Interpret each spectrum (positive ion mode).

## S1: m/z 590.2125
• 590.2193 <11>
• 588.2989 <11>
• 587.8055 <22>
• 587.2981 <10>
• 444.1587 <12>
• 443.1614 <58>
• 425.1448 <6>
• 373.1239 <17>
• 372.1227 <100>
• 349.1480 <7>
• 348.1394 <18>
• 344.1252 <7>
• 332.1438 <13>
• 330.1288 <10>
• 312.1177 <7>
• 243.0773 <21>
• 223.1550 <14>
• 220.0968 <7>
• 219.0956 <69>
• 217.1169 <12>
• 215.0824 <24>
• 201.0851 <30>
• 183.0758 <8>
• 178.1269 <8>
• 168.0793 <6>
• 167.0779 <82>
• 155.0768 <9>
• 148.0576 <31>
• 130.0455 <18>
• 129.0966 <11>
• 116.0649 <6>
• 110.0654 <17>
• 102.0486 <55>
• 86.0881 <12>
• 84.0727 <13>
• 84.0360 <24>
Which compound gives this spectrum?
C23H36N5O11S+; most likely C23H35N5O11S as [M+H]+. No structure assigned. Estimated probability 0.86. Retention 2.0 min.
Peaks:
183.0758 C8H11N2O3+
217.1169 C9H17N2O4+
Candidates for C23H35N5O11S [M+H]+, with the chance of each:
CSCCC(NC(=O)C1CCC(=O)N1)C(=O)NC(CCC(=O)O)C(=O)NC(C)C(=O)NC(CCC(=O)O)C(=O)O (in silico), p=21%
none of these, p=79%

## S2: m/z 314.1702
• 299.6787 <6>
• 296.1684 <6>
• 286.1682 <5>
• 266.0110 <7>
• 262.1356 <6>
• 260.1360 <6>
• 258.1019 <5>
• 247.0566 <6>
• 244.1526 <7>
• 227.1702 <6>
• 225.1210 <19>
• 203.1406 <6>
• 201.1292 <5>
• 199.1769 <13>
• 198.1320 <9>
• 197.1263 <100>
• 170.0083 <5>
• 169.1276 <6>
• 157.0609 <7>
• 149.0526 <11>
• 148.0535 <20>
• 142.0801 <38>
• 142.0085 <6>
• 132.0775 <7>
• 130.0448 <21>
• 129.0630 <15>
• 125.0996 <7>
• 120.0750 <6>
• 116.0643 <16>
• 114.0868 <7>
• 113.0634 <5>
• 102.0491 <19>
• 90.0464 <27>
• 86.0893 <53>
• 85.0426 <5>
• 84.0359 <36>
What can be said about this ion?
C14H24N3O5+; most likely C14H23N3O5 as [M+H]+. No structure assigned. Much of the strong signal is not assigned to this ion. Retention 2.0 min.

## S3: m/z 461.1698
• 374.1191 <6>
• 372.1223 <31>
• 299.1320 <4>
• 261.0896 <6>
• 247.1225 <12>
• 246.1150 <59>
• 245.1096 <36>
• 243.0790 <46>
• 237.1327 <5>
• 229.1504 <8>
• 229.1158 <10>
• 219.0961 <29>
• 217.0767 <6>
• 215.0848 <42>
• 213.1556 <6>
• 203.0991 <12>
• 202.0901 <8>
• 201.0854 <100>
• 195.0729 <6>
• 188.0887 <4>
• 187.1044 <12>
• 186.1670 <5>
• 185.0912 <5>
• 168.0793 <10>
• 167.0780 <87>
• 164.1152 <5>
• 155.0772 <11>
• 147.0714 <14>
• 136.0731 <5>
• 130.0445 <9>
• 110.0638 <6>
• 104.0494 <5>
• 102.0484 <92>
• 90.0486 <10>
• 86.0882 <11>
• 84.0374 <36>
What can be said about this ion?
C18H29N4O8S+; most likely C18H28N4O8S as [M+H]+. No structure assigned. Estimated probability 0.80. Retention 2.0 min.
Peaks:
104.0494 C7H6N+
185.0912 C8H13N2O3+
195.0729 C4H11N4O5+
201.0854 C8H13N2O4+
229.1158 C10H17N2O4+
246.1150 C11H20NO3S+
261.0896 C10H17N2O4S+
372.1223 C15H22N3O6S+ (loss of C3H7NO2)
Candidates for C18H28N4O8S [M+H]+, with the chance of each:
CSCCC(NC(=O)C1CCC(=O)N1)C(=O)NC(CCC(=O)O)C(=O)NC(C)C(=O)O (in silico), p=21%
none of these, p=79%

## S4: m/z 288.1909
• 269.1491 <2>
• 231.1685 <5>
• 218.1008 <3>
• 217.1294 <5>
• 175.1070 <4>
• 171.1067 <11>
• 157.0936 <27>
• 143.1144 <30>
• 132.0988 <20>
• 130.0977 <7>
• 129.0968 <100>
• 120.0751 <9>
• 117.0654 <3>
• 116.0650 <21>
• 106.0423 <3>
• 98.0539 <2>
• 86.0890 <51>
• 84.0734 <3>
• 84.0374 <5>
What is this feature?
Ion formula probably C13H26N3O4+. A better scan would help confirm this. Much of the strong signal is not assigned to this ion. Retention 2.0 min.

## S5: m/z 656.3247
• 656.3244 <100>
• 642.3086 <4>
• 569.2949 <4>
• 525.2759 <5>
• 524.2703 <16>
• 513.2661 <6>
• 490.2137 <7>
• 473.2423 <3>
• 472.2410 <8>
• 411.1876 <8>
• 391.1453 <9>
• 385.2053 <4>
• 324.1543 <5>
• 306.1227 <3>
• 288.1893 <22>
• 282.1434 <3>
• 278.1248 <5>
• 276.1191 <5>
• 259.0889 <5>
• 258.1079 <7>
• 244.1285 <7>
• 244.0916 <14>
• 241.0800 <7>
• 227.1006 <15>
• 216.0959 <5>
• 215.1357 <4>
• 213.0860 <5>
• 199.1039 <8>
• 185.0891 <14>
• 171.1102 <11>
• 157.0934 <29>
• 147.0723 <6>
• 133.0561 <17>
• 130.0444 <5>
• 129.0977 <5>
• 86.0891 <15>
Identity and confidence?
C28H46N7O11+; most likely C28H45N7O11 as [M+H]+. No structure assigned. Estimated probability 0.75. Retention 2.1 min.
Peaks:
185.0891 C6H11N5O2+•
199.1039 C4H15N4O5+
391.1453 C14H23N4O9+
524.2703 C24H38N5O8+
642.3086 C27H44N7O11+ (loss of CH2)
656.3244 precursor
Candidates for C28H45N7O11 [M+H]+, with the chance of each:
CCC(C)C(NC(=O)C(CCC(=O)O)NC(=O)C1CCCN1C(=O)C1CCCN1C(=O)C(N)CO)C(=O)NC(CC(N)=O)C(=O)O, p=17%
none of these, p=83%

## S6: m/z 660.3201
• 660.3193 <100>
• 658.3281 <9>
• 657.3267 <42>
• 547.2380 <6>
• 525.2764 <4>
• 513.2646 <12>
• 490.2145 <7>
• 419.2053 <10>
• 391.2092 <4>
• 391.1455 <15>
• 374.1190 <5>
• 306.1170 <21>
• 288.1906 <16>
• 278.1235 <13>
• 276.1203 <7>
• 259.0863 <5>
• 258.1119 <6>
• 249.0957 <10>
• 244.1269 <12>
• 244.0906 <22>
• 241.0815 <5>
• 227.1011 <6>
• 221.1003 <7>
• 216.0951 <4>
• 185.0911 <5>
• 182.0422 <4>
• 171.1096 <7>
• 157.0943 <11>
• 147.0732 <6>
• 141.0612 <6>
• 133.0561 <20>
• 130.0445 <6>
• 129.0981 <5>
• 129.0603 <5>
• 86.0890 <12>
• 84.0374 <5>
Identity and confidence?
C27H46N7O12+; most likely C27H45N7O12 as [M+H]+. No structure assigned. Estimated probability 0.97. Retention 2.1 min.
Peaks:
185.0911 C8H13N2O3+
216.0951 C6H12N6O3+•
227.1011 C10H15N2O4+
258.1119 C15H16NO3+
374.1190 C14H20N3O9+
391.1455 C14H23N4O9+
660.3193 precursor

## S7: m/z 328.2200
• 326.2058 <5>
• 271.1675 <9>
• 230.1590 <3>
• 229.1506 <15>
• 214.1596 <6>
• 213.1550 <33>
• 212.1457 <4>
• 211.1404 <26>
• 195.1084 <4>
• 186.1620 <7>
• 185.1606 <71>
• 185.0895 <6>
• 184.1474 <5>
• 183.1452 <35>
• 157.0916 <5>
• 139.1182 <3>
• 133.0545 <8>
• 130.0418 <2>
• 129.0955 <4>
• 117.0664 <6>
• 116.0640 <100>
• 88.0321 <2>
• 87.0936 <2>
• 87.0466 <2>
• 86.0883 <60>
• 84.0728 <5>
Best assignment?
Ion formula probably C16H30N3O4+. A better scan would help confirm this. Much of the strong signal is not assigned to this ion. Retention 2.1 min.

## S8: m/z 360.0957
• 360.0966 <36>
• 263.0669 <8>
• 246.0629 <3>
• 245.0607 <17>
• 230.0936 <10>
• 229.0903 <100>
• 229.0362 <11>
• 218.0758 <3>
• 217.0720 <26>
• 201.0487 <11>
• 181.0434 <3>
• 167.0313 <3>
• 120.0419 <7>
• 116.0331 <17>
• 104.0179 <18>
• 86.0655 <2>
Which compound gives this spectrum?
By mass alone: 116.0331 C4H6NO3+. Retention 2.4 min.

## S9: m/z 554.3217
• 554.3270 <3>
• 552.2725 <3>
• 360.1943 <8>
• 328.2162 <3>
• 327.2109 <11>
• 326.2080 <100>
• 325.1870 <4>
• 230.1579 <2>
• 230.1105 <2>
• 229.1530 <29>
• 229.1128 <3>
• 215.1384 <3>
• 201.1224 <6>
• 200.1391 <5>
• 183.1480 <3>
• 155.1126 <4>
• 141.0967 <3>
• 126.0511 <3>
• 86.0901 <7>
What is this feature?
C26H44N5O8+; most likely C26H43N5O8 as [M+H]+. No structure assigned. Estimated probability 0.88. Retention 2.7 min.
Peaks:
200.1391 C9H18N3O2+
201.1224 C9H17N2O3+
229.1530 C11H21N2O3+
360.1943 C24H26NO2+
Candidates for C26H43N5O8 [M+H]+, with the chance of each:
CCC(C)C(NC(=O)C1CCCN1C(=O)C1CCCN1C(=O)C(NC(=O)C(N)CC(=O)O)C(C)CC)C(=O)O (in silico), p=8%
CCC(C)C(NC(=O)C(N)CC(=O)O)C(=O)N1CCCC1C(=O)N1CCCC1C(=O)NC(CC(C)C)C(=O)O (in silico), p=3%
none of these, p=89%

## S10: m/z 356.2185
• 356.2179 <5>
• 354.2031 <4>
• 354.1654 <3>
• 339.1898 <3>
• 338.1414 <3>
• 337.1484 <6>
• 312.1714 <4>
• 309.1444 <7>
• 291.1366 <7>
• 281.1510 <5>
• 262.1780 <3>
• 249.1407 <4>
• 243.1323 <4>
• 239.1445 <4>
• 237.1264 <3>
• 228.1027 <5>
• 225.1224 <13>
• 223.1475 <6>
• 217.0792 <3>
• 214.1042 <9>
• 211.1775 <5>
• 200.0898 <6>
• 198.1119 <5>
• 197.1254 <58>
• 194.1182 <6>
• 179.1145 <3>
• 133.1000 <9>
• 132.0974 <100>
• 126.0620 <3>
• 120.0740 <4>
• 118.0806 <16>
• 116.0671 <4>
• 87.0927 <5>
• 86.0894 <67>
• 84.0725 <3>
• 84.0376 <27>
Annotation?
C17H30N3O5+; most likely C17H29N3O5 as [M+H]+. No structure assigned. Retention 2.7 min.

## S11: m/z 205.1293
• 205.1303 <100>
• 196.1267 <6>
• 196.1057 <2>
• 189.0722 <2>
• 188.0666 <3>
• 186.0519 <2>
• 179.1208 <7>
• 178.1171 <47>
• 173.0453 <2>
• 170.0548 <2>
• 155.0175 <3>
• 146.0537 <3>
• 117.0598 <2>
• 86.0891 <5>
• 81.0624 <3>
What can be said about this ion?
Ion formula probably C10H18N2NaO+. This ion alone may not settle the call. Retention 2.8 min.

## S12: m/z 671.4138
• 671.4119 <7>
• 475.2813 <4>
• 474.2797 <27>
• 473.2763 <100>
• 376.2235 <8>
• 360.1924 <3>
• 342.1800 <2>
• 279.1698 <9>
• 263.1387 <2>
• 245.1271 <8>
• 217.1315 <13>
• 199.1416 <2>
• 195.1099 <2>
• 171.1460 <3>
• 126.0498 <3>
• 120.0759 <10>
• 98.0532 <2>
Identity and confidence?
Tentatively CC(C)CC(NC(=O)C(Cc1ccccc1)NC(=O)C1CCCN1C(=O)C1CCCN1C(=O)C(NC(=O)C(N)C(C)C)C(C)C)C(=O)O or a related isomer (C35H54N6O7, [M+H]+). Class: Polypeptides. Estimated probability 0.58. Retention 2.8 min.
Peaks:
120.0759 C3H10N3O2+
245.1271 C14H17N2O2+
279.1698 C15H23N2O3+
473.2763 C25H37N4O5+
671.4119 precursor
Candidates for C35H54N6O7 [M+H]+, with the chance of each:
CC(C)CC(NC(=O)C(Cc1ccccc1)NC(=O)C1CCCN1C(=O)C1CCCN1C(=O)C(NC(=O)C(N)C(C)C)C(C)C)C(=O)O, p=58%
CCC(C)C(NC(=O)C(Cc1ccccc1)NC(=O)C1CCCN1C(=O)C1CCCN1C(=O)C(NC(=O)C(N)C(C)C)C(C)C)C(=O)O (in silico), p=5%
none of these, p=37%

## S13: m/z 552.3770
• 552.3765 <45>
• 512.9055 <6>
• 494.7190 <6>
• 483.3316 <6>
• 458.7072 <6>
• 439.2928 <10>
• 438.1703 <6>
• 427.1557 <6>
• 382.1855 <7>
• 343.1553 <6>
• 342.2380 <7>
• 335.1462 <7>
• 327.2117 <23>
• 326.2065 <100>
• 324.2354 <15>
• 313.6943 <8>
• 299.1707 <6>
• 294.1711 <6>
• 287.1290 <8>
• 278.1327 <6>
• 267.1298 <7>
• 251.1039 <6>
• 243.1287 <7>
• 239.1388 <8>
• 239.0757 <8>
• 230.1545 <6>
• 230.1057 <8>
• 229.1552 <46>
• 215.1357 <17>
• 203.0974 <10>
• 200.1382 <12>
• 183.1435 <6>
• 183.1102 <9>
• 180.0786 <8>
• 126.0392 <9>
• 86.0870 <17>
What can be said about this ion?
C28H50N5O6+; most likely C28H49N5O6 as [M+H]+. No structure assigned. A better scan would help confirm this. Estimated probability 0.82. Retention 2.8 min.
Peaks:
126.0392 C2H8NO5+
200.1382 C9H18N3O2+
229.1552 C11H21N2O3+
230.1545 C15H20NO+
239.0757 C9H11N4O4+
239.1388 C12H19N2O3+
243.1287 C6H19N4O6+
267.1298 C8H19N4O6+
278.1327 C10H20N3O6+
299.1707 C13H23N4O4+
326.2065 C16H28N3O4+
342.2380 C17H32N3O4+
552.3765 precursor
Candidates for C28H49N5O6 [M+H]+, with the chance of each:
CCC(C)C(N)C(=O)N1CCCC1C(=O)NC(C(=O)N1CCCC1C(=O)NC(C(=O)O)C(C)CC)C(C)CC (in silico), p=12%
CC(C)CC(N)C(=O)N1CCCC1C(=O)NC(CC(C)C)C(=O)N1CCCC1C(=O)NC(CC(C)C)C(=O)O, p=4%
none of these, p=84%

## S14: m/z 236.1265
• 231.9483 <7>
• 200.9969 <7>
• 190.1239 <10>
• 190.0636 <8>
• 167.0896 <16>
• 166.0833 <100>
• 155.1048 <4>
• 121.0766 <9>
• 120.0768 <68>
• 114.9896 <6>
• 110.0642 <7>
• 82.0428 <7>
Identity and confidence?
The ion is C13H18NO3+. A better scan would help confirm this. Much of the strong signal is not assigned to this ion. Retention 2.8 min.

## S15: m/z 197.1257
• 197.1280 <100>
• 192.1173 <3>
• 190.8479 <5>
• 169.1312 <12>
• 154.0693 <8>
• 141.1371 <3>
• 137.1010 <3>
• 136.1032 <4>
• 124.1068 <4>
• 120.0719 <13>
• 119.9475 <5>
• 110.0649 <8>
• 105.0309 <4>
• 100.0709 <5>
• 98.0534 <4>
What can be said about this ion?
Losses from the precursor: CO to 169.1312. By mass alone: 141.1371 C8H17N2+. Retention 2.9 min.

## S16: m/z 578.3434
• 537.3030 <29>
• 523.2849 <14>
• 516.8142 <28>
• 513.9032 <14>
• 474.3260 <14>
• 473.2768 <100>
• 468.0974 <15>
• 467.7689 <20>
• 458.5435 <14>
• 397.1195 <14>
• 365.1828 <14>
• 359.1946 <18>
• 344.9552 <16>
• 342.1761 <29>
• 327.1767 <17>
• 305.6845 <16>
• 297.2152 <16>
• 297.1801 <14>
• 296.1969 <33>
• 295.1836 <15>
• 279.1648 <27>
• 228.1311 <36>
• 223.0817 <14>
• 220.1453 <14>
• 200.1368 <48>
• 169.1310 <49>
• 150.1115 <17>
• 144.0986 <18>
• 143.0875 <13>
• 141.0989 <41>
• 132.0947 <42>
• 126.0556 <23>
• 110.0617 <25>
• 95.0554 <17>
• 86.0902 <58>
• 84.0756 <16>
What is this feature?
By mass alone: 150.1115 C6H16NO3+, 126.0556 C6H8NO2+. Retention 3.0 min.

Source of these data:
Source given for the study: Homo sapiens
Instrument: maXis
Preparation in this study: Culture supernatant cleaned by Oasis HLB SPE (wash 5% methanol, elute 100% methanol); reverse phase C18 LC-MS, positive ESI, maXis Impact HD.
Extract: SPE, 100% methanol elution
Setting: aerobic
Method: C18 reverse phase, positive ESI, maXis Impact HD
Strain: Staphylococcus epidermidis E13A
Medium: tryptic soy broth
Material: culture supernatant
Study: HMP cultures full set
Accession: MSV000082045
